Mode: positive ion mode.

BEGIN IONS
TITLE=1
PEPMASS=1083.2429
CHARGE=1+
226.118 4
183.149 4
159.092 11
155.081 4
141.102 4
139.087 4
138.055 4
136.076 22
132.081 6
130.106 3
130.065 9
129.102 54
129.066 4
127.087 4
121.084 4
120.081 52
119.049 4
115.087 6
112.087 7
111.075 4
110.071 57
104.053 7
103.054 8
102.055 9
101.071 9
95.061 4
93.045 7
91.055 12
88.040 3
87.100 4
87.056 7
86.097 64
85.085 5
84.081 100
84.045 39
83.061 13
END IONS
By mass alone: 159.092 C10H11N2+, 132.081 C9H10N+, 130.065 C9H8N+, 120.081 C8H10N+, 115.087 C5H11N2O+, 112.087 C5H10N3+, 110.071 C5H8N3+, 103.054 C8H7+, 102.055 C4H8NO2+, 101.071 C4H9N2O+, 93.045 C5H5N2+, 91.055 C7H7+, 87.056 C3H7N2O+, 86.097 C5H12N+, 84.081 C5H10N+, 84.045 C4H6NO+, 83.061 C4H7N2+. Commonly read as 120.081 (phenylalanine immonium), 110.071 (histidine immonium), 86.097 (leucine or isoleucine immonium), though other structures fit. Retention 358 s.

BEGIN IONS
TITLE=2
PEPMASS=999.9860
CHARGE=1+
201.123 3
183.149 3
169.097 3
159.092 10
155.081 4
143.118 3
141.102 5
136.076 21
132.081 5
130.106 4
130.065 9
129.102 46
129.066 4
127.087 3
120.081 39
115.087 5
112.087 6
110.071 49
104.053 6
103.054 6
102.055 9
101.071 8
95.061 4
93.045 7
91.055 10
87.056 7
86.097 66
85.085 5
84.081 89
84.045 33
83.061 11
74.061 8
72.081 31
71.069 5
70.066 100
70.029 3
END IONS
By mass alone: 159.092 C10H11N2+, 130.065 C9H8N+, 120.081 C8H10N+, 112.087 C5H10N3+, 110.071 C5H8N3+, 103.054 C8H7+, 102.055 C4H8NO2+, 101.071 C4H9N2O+, 93.045 C5H5N2+, 91.055 C7H7+, 87.056 C3H7N2O+, 86.097 C5H12N+, 84.081 C5H10N+, 84.045 C4H6NO+, 83.061 C4H7N2+, 74.061 C3H8NO+, 72.081 C4H10N+, 70.066 C4H8N+. Commonly read as 120.081 (phenylalanine immonium), 110.071 (histidine immonium), 86.097 (leucine or isoleucine immonium), though other structures fit. Retention 358 s.

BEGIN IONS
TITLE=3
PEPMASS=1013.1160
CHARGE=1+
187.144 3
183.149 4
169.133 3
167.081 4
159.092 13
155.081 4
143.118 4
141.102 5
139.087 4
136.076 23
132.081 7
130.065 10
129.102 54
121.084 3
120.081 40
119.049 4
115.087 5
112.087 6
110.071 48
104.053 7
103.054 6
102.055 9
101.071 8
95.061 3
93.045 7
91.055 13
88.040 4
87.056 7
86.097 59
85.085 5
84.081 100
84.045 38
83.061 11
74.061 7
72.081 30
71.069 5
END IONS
By mass alone: 159.092 C10H11N2+, 132.081 C9H10N+, 130.065 C9H8N+, 120.081 C8H10N+, 115.087 C5H11N2O+, 112.087 C5H10N3+, 110.071 C5H8N3+, 103.054 C8H7+, 102.055 C4H8NO2+, 101.071 C4H9N2O+, 93.045 C5H5N2+, 91.055 C7H7+, 87.056 C3H7N2O+, 86.097 C5H12N+, 84.081 C5H10N+, 84.045 C4H6NO+, 83.061 C4H7N2+, 74.061 C3H8NO+, 72.081 C4H10N+. Commonly read as 120.081 (phenylalanine immonium), 110.071 (histidine immonium), 86.097 (leucine or isoleucine immonium), though other structures fit. Retention 359 s.

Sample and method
Species: Mus musculus
MS platform: Q Exactive Plus
Method: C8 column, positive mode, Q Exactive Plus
Time: 17 days after infection
Health: acute Chagas disease
Treatment: infected, benznidazole
Strain: C3H/HeJ
Material: liver
Data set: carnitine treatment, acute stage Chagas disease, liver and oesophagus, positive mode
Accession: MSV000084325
